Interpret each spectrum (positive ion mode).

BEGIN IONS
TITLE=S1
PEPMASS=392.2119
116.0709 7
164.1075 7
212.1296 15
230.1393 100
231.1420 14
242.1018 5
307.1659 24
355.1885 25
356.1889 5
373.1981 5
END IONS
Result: Small ions: 164.1075 C10H14NO+, 116.0709 C5H10NO2+. No confident formula. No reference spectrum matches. Elutes at 1.7 min.

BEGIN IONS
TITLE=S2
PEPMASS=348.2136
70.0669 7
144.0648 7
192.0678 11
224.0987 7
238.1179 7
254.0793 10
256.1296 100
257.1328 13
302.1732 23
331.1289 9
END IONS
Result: No confident formula. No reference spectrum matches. Elutes at 1.7 min.

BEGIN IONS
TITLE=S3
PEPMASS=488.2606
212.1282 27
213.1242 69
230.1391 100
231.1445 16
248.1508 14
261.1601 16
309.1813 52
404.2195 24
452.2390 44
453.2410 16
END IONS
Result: Ion C22H38N3O9+, likely [M+H]+ of C22H37N3O9; structure open. Confidence 0.82. Elutes at 1.8 min.
Annotated peaks: 212.1282 = C11H18NO3+; 213.1242 = C10H17N2O3+; 230.1391 = C11H20NO4+; 248.1508 = C11H22NO5+; 261.1601 = C15H21N2O2+; 309.1813 = C16H25N2O4+; 404.2195 = C21H30N3O5+ (loss of CH8O4); 452.2390 = C22H34N3O7+ (loss of 2 H2O)
Possible structures for C22H37N3O9 [M+H]+ (probability): 9% CC(C)CC(NCC(=O)C(O)C(O)C(O)CO)C(=O)N1CCCC1C(=O)N1CCCC1C(=O)O (in silico); 5% CCC(C)C(NCC(=O)C(O)C(O)C(O)CO)C(=O)N1CCCC1C(=O)N1CCCC1C(=O)O (in silico); 86% none of these

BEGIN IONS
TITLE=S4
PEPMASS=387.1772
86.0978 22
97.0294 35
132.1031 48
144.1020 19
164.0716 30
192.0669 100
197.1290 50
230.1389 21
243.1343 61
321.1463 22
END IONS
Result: Tentative composition C17H27N2O8+. Confidence 0.64. Elutes at 1.8 min.
Annotated peaks: 86.0978 = C5H12N+; 97.0294 = C5H5O2+; 132.1031 = C6H14NO2+; 144.1020 = C7H14NO2+; 164.0716 = C9H10NO2+; 192.0669 = C10H10NO3+; 197.1290 = C10H17N2O2+; 230.1389 = C11H20NO4+; 243.1343 = C11H19N2O4+; 321.1463 = C16H21N2O5+ (loss of CH6O3)

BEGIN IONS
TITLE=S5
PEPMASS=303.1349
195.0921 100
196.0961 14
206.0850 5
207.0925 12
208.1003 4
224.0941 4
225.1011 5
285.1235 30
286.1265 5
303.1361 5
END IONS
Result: Tentatively Aspergillspin B, OCC(O)C(O)CC(O)c1nccc2c1[nH]c1ccccc12 (C16H18N2O4, [M+H]+). Class: Harmala alkaloids. Confidence 0.63. Elutes at 2.1 min.
Annotated peaks: 195.0921 = C13H11N2+; 207.0925 = C14H11N2+ (loss of C2H8O4); 285.1235 = C16H17N2O3+ (loss of H2O); 303.1361 = C16H19N2O4+ precursor
Possible structures for C16H18N2O4 [M+H]+ (probability): 63% Aspergillspin B, OCC(O)C(O)CC(O)c1nccc2c1[nH]c1ccccc12; 37% none of these

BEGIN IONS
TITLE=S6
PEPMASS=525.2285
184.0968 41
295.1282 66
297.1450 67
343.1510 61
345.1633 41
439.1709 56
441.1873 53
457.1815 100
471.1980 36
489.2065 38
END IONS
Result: Losses from the precursor: 2 H2O to 489.2065, 3 H2O to 471.1980. No confident formula. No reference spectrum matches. Elutes at 2.3 min.

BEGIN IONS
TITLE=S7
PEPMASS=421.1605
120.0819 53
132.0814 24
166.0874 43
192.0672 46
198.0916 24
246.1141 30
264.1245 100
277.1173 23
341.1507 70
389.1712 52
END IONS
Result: Small ions: 166.0874 C9H12NO2+, 132.0814 C9H10N+, 120.0819 C8H10N+. Often a marker: 120.0819 (phenylalanine immonium); isomers are possible. No confident formula. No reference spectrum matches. Elutes at 2.6 min.

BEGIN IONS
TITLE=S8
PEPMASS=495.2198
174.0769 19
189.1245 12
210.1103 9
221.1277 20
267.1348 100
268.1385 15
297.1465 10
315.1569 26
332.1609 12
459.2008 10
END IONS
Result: Ion C20H35N2O12+, likely [M+H]+ of C20H34N2O12; structure open. Confidence 0.79. Elutes at 2.7 min.
Annotated peaks: 174.0769 = C7H12NO4+; 189.1245 = C8H17N2O3+; 267.1348 = C13H19N2O4+; 297.1465 = C14H21N2O5+; 315.1569 = C14H23N2O6+; 459.2008 = C20H31N2O10+ (loss of 2 H2O)

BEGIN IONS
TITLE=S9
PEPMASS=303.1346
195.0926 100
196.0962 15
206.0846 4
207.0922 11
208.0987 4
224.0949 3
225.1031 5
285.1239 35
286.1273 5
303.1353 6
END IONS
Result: Tentatively Aspergillspin B, OCC(O)C(O)CC(O)c1nccc2c1[nH]c1ccccc12 (C16H18N2O4, [M+H]+). Class: Harmala alkaloids. Confidence 0.63. Elutes at 2.8 min.
Annotated peaks: 195.0926 = C13H11N2+; 207.0922 = C14H11N2+ (loss of C2H8O4); 225.1031 = C14H13N2O+ (loss of C2H6O3); 285.1239 = C16H17N2O3+ (loss of H2O); 303.1353 = C16H19N2O4+ precursor
Possible structures for C16H18N2O4 [M+H]+ (probability): 63% Aspergillspin B, OCC(O)C(O)CC(O)c1nccc2c1[nH]c1ccccc12; 37% none of these

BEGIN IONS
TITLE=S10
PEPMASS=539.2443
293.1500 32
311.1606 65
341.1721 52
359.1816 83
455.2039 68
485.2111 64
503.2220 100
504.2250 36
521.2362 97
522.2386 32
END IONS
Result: Losses from the precursor: C6H12O6 to 359.1816. No confident formula. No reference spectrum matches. Elutes at 2.8 min.

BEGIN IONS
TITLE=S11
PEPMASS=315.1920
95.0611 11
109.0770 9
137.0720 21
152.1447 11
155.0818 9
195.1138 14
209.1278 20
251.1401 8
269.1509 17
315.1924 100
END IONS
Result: Losses from the precursor: C2H6O to 269.1509. Small ions: 152.1447 C10H18N+, 137.0720 C7H9N2O+, 109.0770 C6H9N2+, 95.0611 C5H7N2+. No confident formula. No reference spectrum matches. Elutes at 2.9 min.

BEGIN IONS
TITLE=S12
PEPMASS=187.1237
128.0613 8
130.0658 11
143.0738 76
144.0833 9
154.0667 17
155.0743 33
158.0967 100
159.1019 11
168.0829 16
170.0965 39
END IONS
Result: Tentatively Tetrahydroharman, CC1NCCc2c1[nH]c1ccccc21 (C12H14N2, [M+H]+). Confidence 0.63. Elutes at 3.0 min.
Annotated peaks: 130.0658 = C9H8N+ (loss of C3H7N); 143.0738 = C10H9N+•; 155.0743 = C11H9N+•; 158.0967 = C11H12N+ (loss of CH3N); 170.0965 = C12H12N+ (loss of NH3)
Possible structures for C12H14N2 [M+H]+ (probability): 63% Tetrahydroharman, CC1NCCc2c1[nH]c1ccccc21; 6% 1-methyl-2,3,4,5-tetrahydro-1H-pyrido[4,3-b]indole, CC1NCCc2[nH]c3ccccc3c21; 31% none of these

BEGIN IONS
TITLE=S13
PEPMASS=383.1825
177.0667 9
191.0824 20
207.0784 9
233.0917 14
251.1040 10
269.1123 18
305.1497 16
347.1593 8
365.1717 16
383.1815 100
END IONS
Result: Ion C18H27N2O7+, likely [M+H]+ of C18H26N2O7; structure open. Confidence 0.72. Elutes at 3.1 min.
Annotated peaks: 177.0667 = C9H9N2O2+; 191.0824 = C10H11N2O2+; 251.1040 = C12H15N2O4+; 305.1497 = C16H21N2O4+ (loss of C2H6O3); 365.1717 = C18H25N2O6+ (loss of H2O); 383.1815 = C18H27N2O7+ precursor

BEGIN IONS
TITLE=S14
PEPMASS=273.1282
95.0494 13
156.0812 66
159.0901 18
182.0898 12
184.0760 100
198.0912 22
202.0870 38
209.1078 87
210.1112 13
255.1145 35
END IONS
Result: Small ions: 95.0494 C6H7O+. No confident formula. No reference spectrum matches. Elutes at 3.1 min.

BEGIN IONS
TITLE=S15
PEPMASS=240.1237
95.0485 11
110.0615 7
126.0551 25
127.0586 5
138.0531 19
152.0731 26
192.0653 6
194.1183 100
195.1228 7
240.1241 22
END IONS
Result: Tentative composition C12H18NO4+. Possibly formed in the source. Confidence 0.53. Elutes at 3.1 min.
Annotated peaks: 95.0485 = C6H7O+; 110.0615 = C6H8NO+; 126.0551 = C6H8NO2+; 192.0653 = C10H10NO3+ (loss of C2H8O); 194.1183 = C11H16NO2+ (loss of CH2O2); 240.1241 = C12H18NO4+ precursor

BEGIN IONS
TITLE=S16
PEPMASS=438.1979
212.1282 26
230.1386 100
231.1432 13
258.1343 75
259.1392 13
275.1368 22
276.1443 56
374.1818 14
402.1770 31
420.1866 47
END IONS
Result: Ion C18H32NO11+, likely [M+H]+ of C18H31NO11; structure open. Confidence 0.86. Elutes at 3.1 min.
Annotated peaks: 212.1282 = C11H18NO3+; 258.1343 = C12H20NO5+; 276.1443 = C12H22NO6+; 374.1818 = C17H28NO8+ (loss of CH2O2 + H2O); 402.1770 = C18H28NO9+ (loss of 2 H2O); 420.1866 = C18H30NO10+ (loss of H2O)

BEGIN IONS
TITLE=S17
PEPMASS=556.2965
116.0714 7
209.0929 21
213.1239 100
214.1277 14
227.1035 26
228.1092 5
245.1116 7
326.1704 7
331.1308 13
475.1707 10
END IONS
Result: Ion C25H42N5O9+, likely [M+H]+ of C25H41N5O9; structure open. This scan alone may not settle the call. Confidence 0.91. Elutes at 3.1 min.
Annotated peaks: 116.0714 = C5H10NO2+; 209.0929 = C10H13N2O3+; 213.1239 = C10H17N2O3+; 227.1035 = C10H15N2O4+
Possible structures for C25H41N5O9 [M+H]+ (probability): 19% CC(=O)NC(C(=O)NC(C(=O)NC(C(=O)N1CCCC1C(=O)N1CCCC1C(=O)O)C(C)C)C(C)O)C(C)O (in silico); 81% none of these

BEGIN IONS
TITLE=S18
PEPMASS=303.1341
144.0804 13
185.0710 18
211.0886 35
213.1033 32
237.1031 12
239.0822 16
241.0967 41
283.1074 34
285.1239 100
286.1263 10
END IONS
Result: Losses from the precursor: H2O to 285.1239. Candidate ion formulas, none certain: C12H25NaO5P+, score 0.10. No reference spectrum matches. Elutes at 3.1 min.

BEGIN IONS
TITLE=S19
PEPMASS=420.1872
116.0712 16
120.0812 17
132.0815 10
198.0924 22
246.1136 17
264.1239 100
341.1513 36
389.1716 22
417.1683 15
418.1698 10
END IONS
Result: The ion is C18H30NO10+. Another ion of the same compound would help confirm this. Much of the strong signal is not assigned to this ion. Elutes at 3.2 min.

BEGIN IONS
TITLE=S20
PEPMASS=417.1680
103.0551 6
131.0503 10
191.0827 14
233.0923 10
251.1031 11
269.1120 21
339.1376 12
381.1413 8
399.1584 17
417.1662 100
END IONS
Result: Losses from the precursor: H2O to 399.1584. Small ions: 103.0551 C8H7+. No confident formula. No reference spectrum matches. Elutes at 3.2 min.

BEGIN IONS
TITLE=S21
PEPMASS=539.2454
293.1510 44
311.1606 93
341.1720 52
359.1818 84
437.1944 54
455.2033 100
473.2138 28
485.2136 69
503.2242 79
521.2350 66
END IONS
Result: Losses from the precursor: H2O to 521.2350, 2 H2O to 503.2242, 3 H2O to 485.2136, C6H12O6 to 359.1818. No confident formula. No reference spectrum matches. Elutes at 3.2 min.

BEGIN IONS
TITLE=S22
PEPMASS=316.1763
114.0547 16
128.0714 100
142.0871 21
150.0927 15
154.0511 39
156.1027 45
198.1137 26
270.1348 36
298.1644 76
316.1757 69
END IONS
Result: Tentative composition C15H26NO6+. Confidence 0.59. Elutes at 3.2 min.
Annotated peaks: 114.0547 = C5H8NO2+; 128.0714 = C6H10NO2+; 142.0871 = C7H12NO2+; 150.0927 = C9H12NO+; 154.0511 = C7H8NO3+; 156.1027 = C8H14NO2+; 198.1137 = C10H16NO3+; 270.1348 = C13H20NO5+ (loss of C2H6O); 316.1757 = C15H26NO6+ precursor

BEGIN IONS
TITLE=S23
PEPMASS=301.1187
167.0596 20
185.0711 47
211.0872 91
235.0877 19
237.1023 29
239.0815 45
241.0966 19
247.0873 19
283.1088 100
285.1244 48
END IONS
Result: Tentatively 3,4,5-trihydroxy-1-(9H-pyrido[3,4-b]indol-1-yl)pentan-1-one, O=C(CC(O)C(O)CO)c1nccc2c1[nH]c1ccccc12 (C16H16N2O4, [M+H]+). Class: Harmala alkaloids. Confidence 0.51. Elutes at 3.3 min.
Annotated peaks: 185.0711 = C11H9N2O+; 211.0872 = C13H11N2O+ (loss of C3H6O3); 235.0877 = C15H11N2O+ (loss of CH6O3); 237.1023 = C15H13N2O+ (loss of CH2O2 + H2O); 239.0815 = C14H11N2O2+ (loss of C2H6O2); 247.0873 = C16H11N2O+ (loss of 3 H2O); 283.1088 = C16H15N2O3+ (loss of H2O)
Possible structures for C16H16N2O4 [M+H]+ (probability): 51% 3,4,5-trihydroxy-1-(9H-pyrido[3,4-b]indol-1-yl)pentan-1-one, O=C(CC(O)C(O)CO)c1nccc2c1[nH]c1ccccc12; 49% none of these

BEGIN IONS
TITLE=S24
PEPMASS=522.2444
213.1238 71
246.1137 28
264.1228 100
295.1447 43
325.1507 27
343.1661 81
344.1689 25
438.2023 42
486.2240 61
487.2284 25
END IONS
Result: Ion C25H36N3O9+, likely [M+H]+ of C25H35N3O9; structure open. Class: Carboxylic acids and derivatives. Confidence 0.90. Elutes at 3.3 min.
Annotated peaks: 213.1238 = C10H17N2O3+; 246.1137 = C14H16NO3+; 295.1447 = C18H19N2O2+; 325.1507 = C13H25O9+; 343.1661 = C19H23N2O4+; 438.2023 = C24H28N3O5+ (loss of CH8O4); 486.2240 = C25H32N3O7+ (loss of 2 H2O)
Possible structures for C25H35N3O9 [M+H]+ (probability): 14% O=C(CNC(Cc1ccccc1)C(=O)N1CCCC1C(=O)N1CCCC1C(=O)O)C(O)C(O)C(O)CO (in silico); 4% O=C(O)C1CCCN1C(=O)C1CCCN1C(=O)C(Cc1ccccc1)NCC1(O)OC(CO)C(O)C1O (in silico); 82% none of these

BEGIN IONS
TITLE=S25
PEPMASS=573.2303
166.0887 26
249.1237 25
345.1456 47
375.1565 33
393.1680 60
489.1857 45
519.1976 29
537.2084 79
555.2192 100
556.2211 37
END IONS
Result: Losses from the precursor: H2O to 555.2192, 2 H2O to 537.2084, 3 H2O to 519.1976, C6H12O6 to 393.1680. No confident formula. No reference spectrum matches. Elutes at 3.4 min.

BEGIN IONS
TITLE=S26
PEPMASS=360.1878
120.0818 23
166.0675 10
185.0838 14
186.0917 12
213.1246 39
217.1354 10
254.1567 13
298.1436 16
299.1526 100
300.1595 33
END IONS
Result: Small ions: 120.0818 C8H10N+. Often a marker: 120.0818 (phenylalanine immonium); isomers are possible. No confident formula. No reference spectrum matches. Elutes at 3.4 min.

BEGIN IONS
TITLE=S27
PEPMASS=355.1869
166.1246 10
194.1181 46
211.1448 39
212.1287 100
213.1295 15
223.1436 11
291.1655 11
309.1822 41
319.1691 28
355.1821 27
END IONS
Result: Losses from the precursor: CH2O2 to 309.1822, C5H8O4 to 223.1436. No confident formula. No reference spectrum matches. Elutes at 3.4 min.

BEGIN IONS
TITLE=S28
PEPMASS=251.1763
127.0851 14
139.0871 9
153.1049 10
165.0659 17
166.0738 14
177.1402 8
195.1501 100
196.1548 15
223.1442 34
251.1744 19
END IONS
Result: Tentative composition C14H23N2O2+. Confidence 0.74. Elutes at 3.5 min.
Annotated peaks: 139.0871 = C7H11N2O+; 165.0659 = C8H9N2O2+ (loss of C6H14); 166.0738 = C8H10N2O2+•; 177.1402 = C11H17N2+ (loss of C3H6O2); 195.1501 = C11H19N2O+ (loss of C3H4O); 223.1442 = C12H19N2O2+ (loss of C2H4); 251.1744 = C14H23N2O2+ precursor

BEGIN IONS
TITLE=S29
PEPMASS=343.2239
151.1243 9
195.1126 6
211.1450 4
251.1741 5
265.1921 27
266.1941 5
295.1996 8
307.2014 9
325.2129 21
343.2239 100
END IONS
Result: Tentative composition C17H31N2O5+. Confidence 0.80. Elutes at 3.5 min.
Annotated peaks: 151.1243 = C9H15N2+; 195.1126 = C10H15N2O2+; 211.1450 = C11H19N2O2+; 265.1921 = C15H25N2O2+ (loss of C2H6O3); 325.2129 = C17H29N2O4+ (loss of H2O); 343.2239 = C17H31N2O5+ precursor

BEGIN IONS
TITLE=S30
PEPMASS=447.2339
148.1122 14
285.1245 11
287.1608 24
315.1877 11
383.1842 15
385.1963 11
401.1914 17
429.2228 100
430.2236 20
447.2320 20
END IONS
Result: Losses from the precursor: H2O to 429.2228, C2H6O to 401.1914. Small ions: 148.1122 C10H14N+. No confident formula. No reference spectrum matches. Elutes at 3.5 min.

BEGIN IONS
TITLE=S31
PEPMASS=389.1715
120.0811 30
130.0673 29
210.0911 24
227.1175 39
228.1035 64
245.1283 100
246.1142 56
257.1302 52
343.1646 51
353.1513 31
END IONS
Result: Losses from the precursor: 2 H2O to 353.1513, C5H8O4 to 257.1302, C6H10O5 to 227.1175. Small ions: 120.0811 C8H10N+. Often a marker: 120.0811 (phenylalanine immonium); isomers are possible. No confident formula. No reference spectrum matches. Elutes at 3.5 min.

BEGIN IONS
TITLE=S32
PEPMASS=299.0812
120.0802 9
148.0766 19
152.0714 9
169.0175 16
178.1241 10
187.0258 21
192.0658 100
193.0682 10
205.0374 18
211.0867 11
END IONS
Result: Small ions: 152.0714 C8H10NO2+. Candidate ion formulas, none certain: C11H15N4O4S+, score 0.19. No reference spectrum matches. Elutes at 3.6 min.

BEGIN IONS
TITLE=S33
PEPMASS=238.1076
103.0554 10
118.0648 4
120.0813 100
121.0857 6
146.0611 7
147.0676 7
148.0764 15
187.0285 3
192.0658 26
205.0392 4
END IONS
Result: Likely N-lactoyl-phenylalanine, CC(O)C(=O)NC(Cc1ccccc1)C(=O)O (C12H15NO4, [M+H]+). Confidence 0.87. Elutes at 3.6 min.
Annotated peaks: 103.0554 = C8H7+; 118.0648 = C8H8N+; 120.0813 = C8H10N+ phenylalanine immonium; 146.0611 = C9H8NO+ (loss of C3H8O3); 148.0764 = C9H10NO+ (loss of C3H6O3); 192.0658 = C10H10NO3+ (loss of C2H6O)
Possible structures for C12H15NO4 [M+H]+ (probability): 87% N-lactoyl-phenylalanine, CC(O)C(=O)NC(Cc1ccccc1)C(=O)O; 13% none of these

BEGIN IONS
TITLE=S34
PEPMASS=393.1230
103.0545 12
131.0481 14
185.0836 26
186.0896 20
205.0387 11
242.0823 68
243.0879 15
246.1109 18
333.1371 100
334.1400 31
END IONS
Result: Small ions: 103.0545 C8H7+. No confident formula. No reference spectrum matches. Elutes at 3.6 min.

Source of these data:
Source given for the study: food fermentation metagenome
Acquired on: maXis
Preparation in this study: Standard ethanol extraction; C18 reversed-phase UHPLC, Bruker maXis Impact, positive polarity data-dependent LC-MS/MS.
Dose: 10 uL injection
Food description: 5 Fermented soybean chili paste back
Material: Soybean_derived_products
Extract: ethanol
Method: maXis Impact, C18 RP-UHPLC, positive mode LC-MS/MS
Project: GFOP - Food - Plate4 fermented
